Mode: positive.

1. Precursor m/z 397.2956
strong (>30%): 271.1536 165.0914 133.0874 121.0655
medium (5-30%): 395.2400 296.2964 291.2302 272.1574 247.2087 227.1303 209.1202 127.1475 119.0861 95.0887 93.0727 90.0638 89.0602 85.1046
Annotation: Tentative composition C23H41O5+. A better scan would help confirm this. Observed at 5.1 min.
Peak assignments: 119.0861 C9H11+; 121.0655 C8H9O+; 127.1475 C9H19+; 165.0914 C10H13O2+; 271.1536 C14H23O5+

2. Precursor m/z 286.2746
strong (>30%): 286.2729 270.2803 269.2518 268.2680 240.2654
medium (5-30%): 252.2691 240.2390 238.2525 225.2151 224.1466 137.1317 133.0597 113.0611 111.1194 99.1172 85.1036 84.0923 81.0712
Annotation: The ion is C17H36NO2+. Observed at 5.2 min.

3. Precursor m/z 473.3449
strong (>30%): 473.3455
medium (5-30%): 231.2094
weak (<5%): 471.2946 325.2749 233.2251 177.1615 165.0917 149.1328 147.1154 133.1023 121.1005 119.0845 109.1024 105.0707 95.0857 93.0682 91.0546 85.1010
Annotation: Small ions: 165.0917 C10H13O2+, 149.1328 C11H17+, 105.0707 C8H9+, 95.0857 C7H11+, 91.0546 C7H7+, 85.1010 C6H13+. Ranked ion formulas (unconfirmed): C24H50NaO7+ 0.18. Observed at 5.2 min.

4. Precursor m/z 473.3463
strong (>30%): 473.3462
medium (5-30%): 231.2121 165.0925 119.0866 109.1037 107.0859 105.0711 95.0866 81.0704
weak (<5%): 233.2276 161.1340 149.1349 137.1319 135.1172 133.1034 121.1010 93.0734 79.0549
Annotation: Small ions: 135.1172 C10H15+, 121.1010 C9H13+, 107.0859 C8H11+, 81.0704 C6H9+, 79.0549 C6H7+. Observed at 5.3 min.

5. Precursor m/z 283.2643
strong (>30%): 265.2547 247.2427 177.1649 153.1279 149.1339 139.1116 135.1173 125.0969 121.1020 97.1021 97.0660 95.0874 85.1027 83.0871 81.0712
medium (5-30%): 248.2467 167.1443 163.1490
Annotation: The ion is C18H35O2+. A better scan would help confirm this. Observed at 5.3 min.
Peak assignments: 97.1021 C7H13+; 121.1020 C9H13+; 125.0969 C8H13O+; 135.1173 C10H15+; 139.1116 C9H15O+; 153.1279 C10H17O+; 167.1443 C11H19O+; 247.2427 C18H31+ loss of 2 H2O

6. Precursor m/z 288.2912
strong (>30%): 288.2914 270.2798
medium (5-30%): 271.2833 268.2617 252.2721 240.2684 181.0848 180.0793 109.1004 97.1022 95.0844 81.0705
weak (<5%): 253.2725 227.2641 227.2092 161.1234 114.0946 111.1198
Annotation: C17H38NO2+; most likely C17H37NO2 as [M+H]+. No structure assigned. A better scan would help confirm this. Observed at 5.3 min.
Peak assignments: 81.0705 C6H9+; 97.1022 C7H13+; 109.1004 C8H13+; 240.2684 C16H34N+ loss of CH4O2; 270.2798 C17H36NO+ loss of H2O; 288.2914 C17H38NO2+ precursor

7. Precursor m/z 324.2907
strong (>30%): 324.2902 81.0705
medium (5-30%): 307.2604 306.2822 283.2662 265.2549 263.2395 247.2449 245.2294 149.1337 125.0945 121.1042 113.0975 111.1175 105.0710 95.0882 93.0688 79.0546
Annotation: The ion is C20H38NO2+. Observed at 5.3 min.

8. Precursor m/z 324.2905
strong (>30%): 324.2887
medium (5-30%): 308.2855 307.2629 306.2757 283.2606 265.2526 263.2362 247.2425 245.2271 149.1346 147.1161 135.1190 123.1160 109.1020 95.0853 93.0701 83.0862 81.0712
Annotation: The ion is C20H38NO2+. Observed at 5.3 min.

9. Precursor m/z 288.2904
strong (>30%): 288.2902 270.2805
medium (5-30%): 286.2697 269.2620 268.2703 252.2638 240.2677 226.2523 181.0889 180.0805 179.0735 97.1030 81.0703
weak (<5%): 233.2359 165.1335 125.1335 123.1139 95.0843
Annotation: C17H38NO2+; most likely C17H37NO2 as [M+H]+. No structure assigned. Observed at 5.3 min.
Peak assignments: 81.0703 C6H9+; 125.1335 C9H17+; 270.2805 C17H36NO+ loss of H2O; 288.2902 C17H38NO2+ precursor

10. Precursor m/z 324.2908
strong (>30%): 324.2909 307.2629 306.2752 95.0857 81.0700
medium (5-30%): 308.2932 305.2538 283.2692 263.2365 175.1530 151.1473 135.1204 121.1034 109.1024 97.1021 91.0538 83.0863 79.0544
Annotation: The ion is C20H38NO2+. Observed at 5.3 min.

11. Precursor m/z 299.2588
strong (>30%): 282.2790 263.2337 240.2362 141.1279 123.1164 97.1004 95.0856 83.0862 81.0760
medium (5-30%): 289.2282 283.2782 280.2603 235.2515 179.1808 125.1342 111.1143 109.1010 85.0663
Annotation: Tentative composition C18H35O3+. Some main peaks are unassigned, so the spectrum may be mixed. Observed at 5.3 min.

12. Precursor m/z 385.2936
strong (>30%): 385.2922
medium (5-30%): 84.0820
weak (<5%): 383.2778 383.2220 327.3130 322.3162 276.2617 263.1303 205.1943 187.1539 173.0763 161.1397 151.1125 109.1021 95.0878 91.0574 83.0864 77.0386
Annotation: Small ions: 161.1397 C6H17N4O+, 151.1125 C10H15O+, 109.1021 C8H13+, 83.0864 C6H11+, 77.0386 C6H5+. Observed at 5.3 min.

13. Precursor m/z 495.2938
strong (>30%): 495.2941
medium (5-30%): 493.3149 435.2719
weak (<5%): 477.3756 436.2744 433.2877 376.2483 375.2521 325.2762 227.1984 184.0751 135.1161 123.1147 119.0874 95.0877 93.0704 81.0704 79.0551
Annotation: Tentative composition C25H44NaO8+. Observed at 5.3 min.

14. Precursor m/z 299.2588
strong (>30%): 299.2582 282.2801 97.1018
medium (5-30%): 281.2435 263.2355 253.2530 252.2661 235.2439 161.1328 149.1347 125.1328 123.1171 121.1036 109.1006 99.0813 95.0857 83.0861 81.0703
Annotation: C18H35O3+; most likely C18H34O3 as [M+H]+. No structure assigned. Observed at 5.3 min.

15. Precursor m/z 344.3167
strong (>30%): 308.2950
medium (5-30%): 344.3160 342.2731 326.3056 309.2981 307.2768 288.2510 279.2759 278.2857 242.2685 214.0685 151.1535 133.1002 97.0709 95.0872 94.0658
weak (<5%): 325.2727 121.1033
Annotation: C20H42NO3+; most likely C20H41NO3 as [M+H]+. No structure assigned. Observed at 5.3 min.
Peak assignments: 94.0658 C6H8N+; 278.2857 C19H36N+ loss of CH6O3; 308.2950 C20H38NO+ loss of 2 H2O; 326.3056 C20H40NO2+ loss of H2O; 344.3160 C20H42NO3+ precursor

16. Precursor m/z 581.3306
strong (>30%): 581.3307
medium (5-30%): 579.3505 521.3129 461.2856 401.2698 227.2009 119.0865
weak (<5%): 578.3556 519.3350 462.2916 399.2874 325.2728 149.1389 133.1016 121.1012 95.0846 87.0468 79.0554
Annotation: Small ions: 133.1016 C10H13+, 121.1012 C9H13+, 119.0865 C9H11+. Observed at 5.3 min.

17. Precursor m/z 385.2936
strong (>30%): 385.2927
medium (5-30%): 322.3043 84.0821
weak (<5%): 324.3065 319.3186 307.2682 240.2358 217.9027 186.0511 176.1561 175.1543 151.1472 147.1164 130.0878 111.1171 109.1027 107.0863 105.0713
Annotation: Small ions: 111.1171 C8H15+, 107.0863 C8H11+. Observed at 5.3 min.

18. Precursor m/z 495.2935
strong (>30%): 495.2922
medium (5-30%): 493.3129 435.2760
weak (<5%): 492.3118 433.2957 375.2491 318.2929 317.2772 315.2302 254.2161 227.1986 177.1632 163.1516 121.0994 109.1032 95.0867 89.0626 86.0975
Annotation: Tentative composition C25H44NaO8+. Observed at 5.3 min.
Peak assignments: 95.0867 C7H11+; 177.1632 C13H21+; 315.2302 C19H32NaO2+; 435.2760 C25H39O6+ loss of H5NaO2; 495.2922 C25H44NaO8+ precursor

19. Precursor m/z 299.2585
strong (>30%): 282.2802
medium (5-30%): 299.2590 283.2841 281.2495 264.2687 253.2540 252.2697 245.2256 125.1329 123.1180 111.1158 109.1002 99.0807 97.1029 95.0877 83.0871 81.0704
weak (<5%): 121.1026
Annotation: The ion is C18H35O3+. A better scan would help confirm this. Some main peaks are unassigned, so the spectrum may be mixed. Observed at 5.3 min.

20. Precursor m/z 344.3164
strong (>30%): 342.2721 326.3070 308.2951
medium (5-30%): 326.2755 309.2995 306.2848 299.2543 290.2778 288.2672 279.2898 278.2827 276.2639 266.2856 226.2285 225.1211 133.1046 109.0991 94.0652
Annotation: A weak lead: Cer 20:0;O2, C20H41NO3, [M+H]+. Observed at 5.3 min.
Peak assignments: 94.0652 C6H8N+; 266.2856 C18H36N+ loss of C2H6O3; 308.2951 C20H38NO+ loss of 2 H2O; 326.3070 C20H40NO2+ loss of H2O

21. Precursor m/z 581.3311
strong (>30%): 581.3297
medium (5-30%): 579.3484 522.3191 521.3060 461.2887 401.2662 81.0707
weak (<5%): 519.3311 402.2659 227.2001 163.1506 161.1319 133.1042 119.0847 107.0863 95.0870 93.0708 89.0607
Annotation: Mass differences fit C6H12O6 to 401.2662. Small ions: 107.0863 C8H11+, 93.0708 C7H9+, 81.0707 C6H9+. Observed at 5.3 min.

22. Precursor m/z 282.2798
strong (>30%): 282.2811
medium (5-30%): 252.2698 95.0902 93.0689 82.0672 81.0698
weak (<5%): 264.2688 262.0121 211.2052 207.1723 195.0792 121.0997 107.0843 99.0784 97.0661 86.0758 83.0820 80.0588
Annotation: The ion is C18H36NO+. Observed at 5.4 min.

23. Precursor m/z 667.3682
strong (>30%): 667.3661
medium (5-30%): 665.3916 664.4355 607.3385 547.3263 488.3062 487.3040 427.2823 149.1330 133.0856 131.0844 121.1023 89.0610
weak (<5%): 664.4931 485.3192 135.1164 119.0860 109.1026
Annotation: Mass differences fit C6H12O6 to 487.3040. Small ions: 149.1330 C11H17+, 135.1164 C10H15+, 119.0860 C9H11+. Observed at 5.4 min.

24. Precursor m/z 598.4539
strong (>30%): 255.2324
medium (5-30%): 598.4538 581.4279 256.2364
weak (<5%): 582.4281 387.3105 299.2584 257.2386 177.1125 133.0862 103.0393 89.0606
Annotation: [M+NH4]+ of C30H60O10; probably CCCCCCCCCCCCCC(=O)OCCOCCOCCOCCOCCOCCOCCOCCO or a near isomer. Observed at 5.6 min.
Ranked candidates for C30H60O10 [M+NH4]+: CCCCCCCCCCCCCC(=O)OCCOCCOCCOCCOCCOCCOCCOCCO 0.74; other 0.26
Peak assignments: 133.0862 C6H13O3+; 255.2324 C16H31O2+; 581.4279 C30H61O10+ loss of NH3; 598.4538 C30H64NO10+ precursor

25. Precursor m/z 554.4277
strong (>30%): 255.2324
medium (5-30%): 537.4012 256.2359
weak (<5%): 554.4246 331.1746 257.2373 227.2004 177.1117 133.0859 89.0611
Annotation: Tentatively CCCCCCCCCCCCCC(=O)OCCOCCOCCOCCOCCOCCOCCO or a related isomer (C28H56O9, [M+NH4]+). Observed at 5.6 min.
Ranked candidates for C28H56O9 [M+NH4]+: CCCCCCCCCCCCCC(=O)OCCOCCOCCOCCOCCOCCOCCO 0.50; other 0.50
Peak assignments: 255.2324 C16H31O2+; 537.4012 C28H57O9+ loss of NH3; 554.4246 C28H60NO9+ precursor

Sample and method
Organism or sample type: Homo sapiens
Mass spectrometer: maXis
Study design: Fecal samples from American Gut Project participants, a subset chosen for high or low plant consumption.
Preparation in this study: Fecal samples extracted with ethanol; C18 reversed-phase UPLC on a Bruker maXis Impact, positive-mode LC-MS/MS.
Material: feces
Extract: ethanol
Method: C18 RP-UPLC, Bruker maXis Impact, positive mode
Data set: AGP high/low plant consumption subset
Repository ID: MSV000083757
